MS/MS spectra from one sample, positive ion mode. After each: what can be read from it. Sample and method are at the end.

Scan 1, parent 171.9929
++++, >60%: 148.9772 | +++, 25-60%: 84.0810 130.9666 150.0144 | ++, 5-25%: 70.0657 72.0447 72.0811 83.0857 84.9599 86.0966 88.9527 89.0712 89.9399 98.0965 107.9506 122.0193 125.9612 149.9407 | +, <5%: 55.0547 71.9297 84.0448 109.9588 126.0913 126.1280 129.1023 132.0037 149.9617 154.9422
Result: Reads as inorganic or metal-containing ion. Estimated probability 0.80. Observed at 0.8 min.

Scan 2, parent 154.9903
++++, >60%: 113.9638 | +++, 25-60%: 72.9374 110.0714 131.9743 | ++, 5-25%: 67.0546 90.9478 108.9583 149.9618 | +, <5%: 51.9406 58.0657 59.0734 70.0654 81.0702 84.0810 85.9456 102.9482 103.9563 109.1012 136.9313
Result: Reads as inorganic or metal-containing ion. Estimated probability 0.80. Observed at 0.8 min.

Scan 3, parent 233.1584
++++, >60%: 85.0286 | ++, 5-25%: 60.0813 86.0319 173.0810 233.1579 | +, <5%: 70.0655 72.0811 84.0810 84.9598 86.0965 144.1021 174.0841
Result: Ion formula C11H22NO4+; adduct and structure open. Class: Fatty Acyls. The selected precursor is its M+1 isotope peak. Estimated probability 0.91. Observed at 0.7 min.

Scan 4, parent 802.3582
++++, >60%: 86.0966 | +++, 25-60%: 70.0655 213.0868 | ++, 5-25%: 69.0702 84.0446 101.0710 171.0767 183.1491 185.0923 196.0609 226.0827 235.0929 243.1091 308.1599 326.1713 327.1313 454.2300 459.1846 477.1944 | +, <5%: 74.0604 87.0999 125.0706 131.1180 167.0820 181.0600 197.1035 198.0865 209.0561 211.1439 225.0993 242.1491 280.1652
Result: C32H52N9O15+; most likely C32H51N9O15 as [M+H]+. No structure assigned. Estimated probability 0.76. Observed at 0.7 min.
Chance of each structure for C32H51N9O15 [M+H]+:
CCC(C)C(NC(=O)C1CCCN1C(=O)C(N)CC(=O)O)C(=O)NC(CCC(N)=O)C(=O)NC(CC(N)=O)C(=O)NC(C(=O)NC(CC(=O)O)C(=O)O)C(C)O (in silico) (17%)
other (83%)
Fragment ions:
m/z 69.0702 C5H9+
m/z 70.0655 C4H8N+
m/z 84.0446 C4H6NO+
m/z 86.0966 C5H12N+
m/z 101.0710 C4H9N2O+
m/z 125.0706 C6H9N2O+
m/z 171.0767 C7H11N2O3+
m/z 183.1491 C10H19N2O+
m/z 185.0923 C8H13N2O3+
m/z 196.0609 C9H10NO4+
m/z 213.0868 C9H13N2O4+
m/z 226.0827 C9H12N3O4+
m/z 235.0929 C8H15N2O6+
m/z 243.1091 C9H15N4O4+
m/z 308.1599 C15H22N3O4+

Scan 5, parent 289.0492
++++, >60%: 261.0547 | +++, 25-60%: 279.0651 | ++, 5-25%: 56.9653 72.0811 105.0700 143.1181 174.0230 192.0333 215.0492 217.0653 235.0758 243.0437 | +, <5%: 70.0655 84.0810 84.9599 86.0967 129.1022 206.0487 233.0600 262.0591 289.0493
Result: Losses from the precursor: CO to 261.0547. Small ions: 105.0700 C8H9+, 72.0811 C4H10N+. No formula scored well. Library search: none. Observed at 0.8 min.

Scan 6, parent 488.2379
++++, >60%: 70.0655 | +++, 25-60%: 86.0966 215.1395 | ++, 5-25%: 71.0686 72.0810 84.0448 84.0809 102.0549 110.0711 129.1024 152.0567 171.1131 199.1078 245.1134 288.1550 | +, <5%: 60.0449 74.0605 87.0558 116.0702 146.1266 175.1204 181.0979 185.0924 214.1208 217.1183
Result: C20H34N5O9+; most likely C20H33N5O9 as [M+H]+. No structure assigned. Estimated probability 0.75. Observed at 0.7 min.
Fragment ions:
m/z 70.0655 C4H8N+
m/z 72.0810 C4H10N+
m/z 74.0605 C3H8NO+
m/z 84.0448 C4H6NO+
m/z 84.0809 C5H10N+
m/z 86.0966 C5H12N+
m/z 87.0558 C3H7N2O+
m/z 102.0549 C4H8NO2+
m/z 110.0711 C5H8N3+
m/z 116.0702 C5H10NO2+
m/z 129.1024 C6H13N2O+
m/z 152.0567 C5H6N5O+
m/z 171.1131 C8H15N2O2+
m/z 181.0979 C9H13N2O2+
m/z 185.0924 C8H13N2O3+
m/z 199.1078 C9H15N2O3+
m/z 215.1395 C10H19N2O3+
m/z 217.1183 C9H17N2O4+
m/z 245.1134 C10H17N2O5+
m/z 288.1550 C12H22N3O5+

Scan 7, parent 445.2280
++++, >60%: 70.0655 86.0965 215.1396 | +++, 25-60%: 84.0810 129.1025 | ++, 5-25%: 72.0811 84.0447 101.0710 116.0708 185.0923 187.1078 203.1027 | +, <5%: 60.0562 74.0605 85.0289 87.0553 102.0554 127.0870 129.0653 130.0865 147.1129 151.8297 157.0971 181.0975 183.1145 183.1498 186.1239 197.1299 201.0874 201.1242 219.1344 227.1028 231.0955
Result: Best ion formula, uncertain: C19H33N4O8+. Another ion of the same compound would help confirm this. Estimated probability 0.50. Observed at 0.7 min.
Fragment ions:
m/z 70.0655 C4H8N+
m/z 72.0811 C4H10N+
m/z 74.0605 C3H8NO+
m/z 84.0447 C4H6NO+
m/z 84.0810 C5H10N+
m/z 86.0965 C5H12N+
m/z 101.0710 C4H9N2O+
m/z 102.0554 C4H8NO2+
m/z 116.0708 C5H10NO2+
m/z 129.1025 C6H13N2O+
m/z 130.0865 C6H12NO2+
m/z 147.1129 C6H15N2O2+
m/z 181.0975 C9H13N2O2+
m/z 185.0923 C8H13N2O3+
m/z 187.1078 C8H15N2O3+
m/z 201.0874 C8H13N2O4+
m/z 203.1027 C8H15N2O4+
m/z 215.1396 C10H19N2O3+
m/z 219.1344 C9H19N2O4+

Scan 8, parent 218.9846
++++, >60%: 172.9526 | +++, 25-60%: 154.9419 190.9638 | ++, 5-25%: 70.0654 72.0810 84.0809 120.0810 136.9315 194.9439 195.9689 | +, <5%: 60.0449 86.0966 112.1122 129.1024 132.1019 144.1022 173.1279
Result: Reads as inorganic or metal-containing ion. Estimated probability 0.80. Observed at 0.8 min.

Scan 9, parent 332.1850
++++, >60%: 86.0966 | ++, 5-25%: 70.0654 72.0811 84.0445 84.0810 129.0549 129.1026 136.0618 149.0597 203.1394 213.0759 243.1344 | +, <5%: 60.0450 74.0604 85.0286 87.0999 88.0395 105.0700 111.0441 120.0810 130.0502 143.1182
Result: Small ions: 136.0618 C5H6N5+, 129.1026 C6H13N2O+, 129.0549 C6H9O3+, 86.0966 C5H12N+, 84.0810 C5H10N+, 84.0445 C4H6NO+, 72.0811 C4H10N+, 70.0654 C4H8N+. Often a marker: 86.0966 (leucine or isoleucine immonium), 84.0810 (lysine or pipecolate immonium); isomers are possible. Ranked ion formulas (unconfirmed): C19H26NO4+ (score 0.32, explains 68%). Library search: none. Observed at 0.8 min.

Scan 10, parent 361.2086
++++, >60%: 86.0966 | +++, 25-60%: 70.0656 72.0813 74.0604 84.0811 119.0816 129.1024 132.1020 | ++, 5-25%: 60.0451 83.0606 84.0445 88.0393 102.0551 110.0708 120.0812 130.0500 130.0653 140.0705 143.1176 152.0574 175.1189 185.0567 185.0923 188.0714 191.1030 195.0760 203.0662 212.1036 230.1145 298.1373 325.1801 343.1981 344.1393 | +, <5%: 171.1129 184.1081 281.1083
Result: Tentatively Gln-Thr-Leu, CC(C)CC(NC(=O)C(NC(=O)C(N)CCC(N)=O)C(C)O)C(=O)O or a related isomer (C15H28N4O6, [M+H]+). Estimated probability 0.51. Observed at 0.8 min.
Chance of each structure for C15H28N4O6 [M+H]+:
Gln-Thr-Leu, CC(C)CC(NC(=O)C(NC(=O)C(N)CCC(N)=O)C(C)O)C(=O)O (30%)
Gln-Thr-Ile, CCC(C)C(NC(=O)C(NC(=O)C(N)CCC(N)=O)C(C)O)C(=O)O (11%)
other (59%)
Fragment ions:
m/z 60.0451 C2H6NO+
m/z 70.0656 C4H8N+
m/z 72.0813 C4H10N+
m/z 74.0604 C3H8NO+
m/z 83.0606 C4H7N2+
m/z 84.0445 C4H6NO+
m/z 84.0811 C5H10N+
m/z 86.0966 C5H12N+
m/z 88.0393 C3H6NO2+
m/z 102.0551 C4H8NO2+
m/z 110.0708 C5H8N3+
m/z 119.0816 C4H11N2O2+
m/z 120.0812 C8H10N+
m/z 129.1024 C6H13N2O+
m/z 130.0500 C5H8NO3+
m/z 130.0653 C9H8N+
m/z 132.1020 C6H14NO2+
m/z 140.0705 C7H10NO2+
m/z 143.1176 C7H15N2O+
m/z 171.1129 C8H15N2O2+
m/z 175.1189 C6H15N4O2+
m/z 184.1081 C8H14N3O2+
m/z 185.0567 C7H9N2O4+
m/z 185.0923 C8H13N2O3+
m/z 188.0714 C11H10NO2+
m/z 191.1030 C7H15N2O4+
m/z 195.0760 C9H11N2O3+
m/z 203.0662 C7H11N2O5+
m/z 212.1036 C9H14N3O3+
m/z 230.1145 C9H16N3O4+
m/z 343.1981 C15H27N4O5+

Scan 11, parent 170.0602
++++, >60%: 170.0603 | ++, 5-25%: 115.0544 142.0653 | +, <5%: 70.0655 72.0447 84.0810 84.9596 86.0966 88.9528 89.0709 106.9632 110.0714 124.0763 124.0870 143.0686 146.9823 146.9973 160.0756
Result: Tentatively Indoleacrylic acid, O=C(O)C=Cc1c[nH]c2ccccc12 (C11H9NO2, [M+H-H2O]+). Estimated probability 0.51. Observed at 0.8 min.
Chance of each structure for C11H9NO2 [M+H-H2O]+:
Indoleacrylic acid, O=C(O)C=Cc1c[nH]c2ccccc12 (51%)
3-amino-2-naphthoic acid, Nc1cc2ccccc2cc1C(=O)O (9%)
other (40%)
Fragment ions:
m/z 115.0544 C9H7+
m/z 142.0653 C10H8N+
m/z 170.0603 C11H8NO+ (precursor)

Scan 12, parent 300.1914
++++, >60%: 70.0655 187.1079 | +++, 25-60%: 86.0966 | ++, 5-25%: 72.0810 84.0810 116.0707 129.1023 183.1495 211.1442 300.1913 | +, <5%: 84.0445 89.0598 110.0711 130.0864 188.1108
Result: C14H26N3O4+; most likely C14H25N3O4 as [M+H]+. No structure assigned. Class: Carboxylic acids and derivatives. Estimated probability 1.00. Observed at 0.7 min.
Chance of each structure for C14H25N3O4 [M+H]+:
Ile-Pro-Ala, CCC(C)C(N)C(=O)N1CCCC1C(=O)NC(C)C(=O)O (16%)
Leu-Pro-Ala, CC(C)CC(N)C(=O)N1CCCC1C(=O)NC(C)C(=O)O (11%)
other (73%)
Fragment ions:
m/z 70.0655 C4H8N+
m/z 72.0810 C4H10N+
m/z 84.0810 C5H10N+
m/z 86.0966 C5H12N+
m/z 116.0707 C5H10NO2+
m/z 129.1023 C6H13N2O+
m/z 183.1495 C10H19N2O+
m/z 187.1079 C8H15N2O3+
m/z 211.1442 C11H19N2O2+
m/z 300.1913 C14H26N3O4+ (precursor)

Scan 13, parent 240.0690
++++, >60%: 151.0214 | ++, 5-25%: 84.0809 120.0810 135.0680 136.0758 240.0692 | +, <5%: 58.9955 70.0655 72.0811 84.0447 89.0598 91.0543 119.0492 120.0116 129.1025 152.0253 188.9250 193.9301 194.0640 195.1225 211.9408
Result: C11H14NO3S+; most likely C11H13NO3S as [M+H]+. No structure assigned. Class: Carboxylic acids and derivatives. Estimated probability 0.79. Observed at 0.7 min.
Chance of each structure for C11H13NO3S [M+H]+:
O=C(O)C1CSC(Cc2ccc(O)cc2)N1 (in silico) (17%)
other (83%)
Fragment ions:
m/z 72.0811 C4H10N+
m/z 84.0809 C5H10N+
m/z 120.0810 C8H10N+
m/z 136.0758 C8H10NO+
m/z 151.0214 C8H7OS+
m/z 194.0640 C10H12NOS+
m/z 240.0692 C11H14NO3S+ (precursor)

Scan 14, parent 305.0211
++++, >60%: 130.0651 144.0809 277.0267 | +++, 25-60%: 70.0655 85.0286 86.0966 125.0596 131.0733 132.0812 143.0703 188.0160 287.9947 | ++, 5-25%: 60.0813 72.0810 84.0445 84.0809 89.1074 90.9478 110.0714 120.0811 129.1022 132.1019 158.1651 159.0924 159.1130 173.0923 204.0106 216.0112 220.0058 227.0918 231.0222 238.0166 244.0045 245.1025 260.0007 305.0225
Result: Reads as iron adduct ion (FeC12H13N2O4+). A better scan would help confirm this. Estimated probability 0.69. Observed at 0.9 min.

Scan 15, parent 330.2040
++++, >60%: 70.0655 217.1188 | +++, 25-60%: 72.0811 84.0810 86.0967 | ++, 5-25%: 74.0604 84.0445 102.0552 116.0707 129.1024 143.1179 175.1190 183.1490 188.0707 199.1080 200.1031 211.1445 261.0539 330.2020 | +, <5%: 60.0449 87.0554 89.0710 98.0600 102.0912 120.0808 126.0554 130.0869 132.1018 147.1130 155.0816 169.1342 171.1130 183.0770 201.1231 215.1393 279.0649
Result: Tentatively Ile-Pro-Thr, CCC(C)C(N)C(=O)N1CCCC1C(=O)NC(C(=O)O)C(C)O or a related isomer (C15H27N3O5, [M+H]+). Class: Carboxylic acids and derivatives. Estimated probability 0.58. Observed at 0.8 min.
Chance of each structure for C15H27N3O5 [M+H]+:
Ile-Pro-Thr, CCC(C)C(N)C(=O)N1CCCC1C(=O)NC(C(=O)O)C(C)O (58%)
Leu-Pro-Thr, CC(C)CC(N)C(=O)N1CCCC1C(=O)NC(C(=O)O)C(C)O (12%)
other (30%)
Fragment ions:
m/z 70.0655 C4H8N+
m/z 72.0811 C4H10N+
m/z 74.0604 C3H8NO+
m/z 84.0445 C4H6NO+
m/z 84.0810 C5H10N+
m/z 86.0967 C5H12N+
m/z 102.0552 C4H8NO2+
m/z 116.0707 C5H10NO2+
m/z 129.1024 C6H13N2O+
m/z 143.1179 C7H15N2O+
m/z 183.1490 C10H19N2O+
m/z 199.1080 C9H15N2O3+
m/z 200.1031 C8H14N3O3+
m/z 211.1445 C11H19N2O2+
m/z 217.1188 C9H17N2O4+
m/z 330.2020 C15H28N3O5+ (precursor)

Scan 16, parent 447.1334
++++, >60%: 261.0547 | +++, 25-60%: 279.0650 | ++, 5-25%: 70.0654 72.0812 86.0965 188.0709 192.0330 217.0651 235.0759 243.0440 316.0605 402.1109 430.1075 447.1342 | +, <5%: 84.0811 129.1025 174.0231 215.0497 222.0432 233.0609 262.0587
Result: Ranked ion formulas (unconfirmed): C20H23N4O6S+ (score 0.86, explains 96%). Top candidate: [M+H]+ of C20H22N4O6S. If C20H23N4O6S+: assigned ions: 430.1075 C20H20N3O6S+, 402.1109 C19H20N3O5S+, 192.0330 C6H10NO4S+, 188.0709 C11H10NO2+, 129.1025 C6H13N2O+, 86.0965 C5H12N+, 72.0812 C4H10N+, 70.0654 C4H8N+. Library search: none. Observed at 0.8 min.
